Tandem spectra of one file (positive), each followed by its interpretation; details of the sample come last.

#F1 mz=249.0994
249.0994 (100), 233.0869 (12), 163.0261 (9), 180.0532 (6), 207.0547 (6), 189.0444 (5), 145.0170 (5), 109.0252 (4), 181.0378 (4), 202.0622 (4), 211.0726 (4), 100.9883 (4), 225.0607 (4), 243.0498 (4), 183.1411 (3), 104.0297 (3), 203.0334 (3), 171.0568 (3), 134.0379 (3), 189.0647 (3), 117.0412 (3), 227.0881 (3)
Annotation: Mass differences fit C5H8 to 181.0378. No formula scored well. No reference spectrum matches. Retention time: 2.3 min.

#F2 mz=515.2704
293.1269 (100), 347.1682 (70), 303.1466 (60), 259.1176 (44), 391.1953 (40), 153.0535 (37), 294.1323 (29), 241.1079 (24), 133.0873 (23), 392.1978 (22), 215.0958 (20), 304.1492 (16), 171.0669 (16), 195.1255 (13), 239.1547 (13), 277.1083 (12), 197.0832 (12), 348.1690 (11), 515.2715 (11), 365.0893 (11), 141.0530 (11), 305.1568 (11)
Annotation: No formula scored well. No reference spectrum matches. Retention time: 2.5 min.

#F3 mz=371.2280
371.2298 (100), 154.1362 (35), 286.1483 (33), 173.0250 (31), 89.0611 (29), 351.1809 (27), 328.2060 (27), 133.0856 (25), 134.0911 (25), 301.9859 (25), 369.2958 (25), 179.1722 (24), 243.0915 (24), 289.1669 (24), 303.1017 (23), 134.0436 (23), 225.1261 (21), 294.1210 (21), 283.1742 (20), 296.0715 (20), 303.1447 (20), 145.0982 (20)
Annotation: Ion formula C16H35O9+; adduct and structure open. This scan alone may not settle the call. Some main peaks are unassigned, so the spectrum may be mixed. Retention time: 2.5 min.

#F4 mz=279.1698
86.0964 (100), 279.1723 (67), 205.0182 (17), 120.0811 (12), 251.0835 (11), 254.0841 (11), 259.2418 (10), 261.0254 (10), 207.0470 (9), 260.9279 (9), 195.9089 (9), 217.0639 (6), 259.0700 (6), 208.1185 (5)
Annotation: Tentative composition C15H23N2O3+. Class: Carboxylic acids and derivatives. This scan alone may not settle the call. Retention time: 2.5 min.
Assigned peaks: 86.0964 = C5H12N+; 120.0811 = C8H10N+; 279.1723 = precursor
Chance of each structure for C15H22N2O3 [M+H]+: H-Leu-Phe-OH, CC(C)CC(N)C(=O)NC(Cc1ccccc1)C(=O)O (0.13); H-Ile-Phe, CCC(C)C(N)C(=O)NC(Cc1ccccc1)C(=O)O (0.08); none of these (0.79)

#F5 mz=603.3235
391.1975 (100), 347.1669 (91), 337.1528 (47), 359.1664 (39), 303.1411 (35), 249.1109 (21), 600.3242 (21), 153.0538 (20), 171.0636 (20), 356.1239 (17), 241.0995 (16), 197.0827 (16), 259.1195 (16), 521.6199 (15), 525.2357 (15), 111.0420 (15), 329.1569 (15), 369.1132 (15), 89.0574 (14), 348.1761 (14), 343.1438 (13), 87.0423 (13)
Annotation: Low-mass fragments fit 87.0423 C4H7O2+. No formula scored well. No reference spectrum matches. Retention time: 2.8 min.

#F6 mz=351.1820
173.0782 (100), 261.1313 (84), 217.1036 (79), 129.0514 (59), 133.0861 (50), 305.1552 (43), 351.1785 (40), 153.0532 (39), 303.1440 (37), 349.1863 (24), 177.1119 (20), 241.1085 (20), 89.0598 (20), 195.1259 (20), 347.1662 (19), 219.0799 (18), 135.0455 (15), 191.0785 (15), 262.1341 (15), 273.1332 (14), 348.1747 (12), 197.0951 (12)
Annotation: Tentative composition C19H27O6+. This spectrum alone may not be enough to confirm it. Retention time: 2.8 min.

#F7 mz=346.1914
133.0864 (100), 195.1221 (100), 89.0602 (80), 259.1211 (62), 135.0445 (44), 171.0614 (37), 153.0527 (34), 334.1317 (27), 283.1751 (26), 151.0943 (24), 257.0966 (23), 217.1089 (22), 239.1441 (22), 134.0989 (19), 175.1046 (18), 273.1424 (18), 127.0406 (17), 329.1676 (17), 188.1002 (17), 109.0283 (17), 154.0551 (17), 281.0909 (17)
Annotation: Mass differences fit NH3 to 329.1676. Low-mass fragments fit 89.0602 C4H9O2+. Often a marker: 89.0602 (polyethylene glycol unit); isomers are possible. No formula scored well. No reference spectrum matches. Retention time: 2.9 min.

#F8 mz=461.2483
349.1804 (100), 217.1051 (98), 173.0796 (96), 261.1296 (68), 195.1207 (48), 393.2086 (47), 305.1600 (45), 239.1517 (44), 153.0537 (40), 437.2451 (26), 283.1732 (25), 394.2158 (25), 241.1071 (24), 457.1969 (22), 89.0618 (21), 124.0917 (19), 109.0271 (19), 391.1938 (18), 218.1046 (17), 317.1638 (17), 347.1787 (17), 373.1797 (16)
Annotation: Tentative formulas, best first: C25H37N2O4S+, score 0.12. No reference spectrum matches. Retention time: 3.1 min.

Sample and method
Source: Homo sapiens
Mass spectrometer: maXis
Method: C18 reverse phase, ESI positive, maXis
Clinical group: healthy
Material: facial skin swab
Extract: ethanol-water 1:1
Dataset: Shiseido skin samples
Tags: skin, beauty products
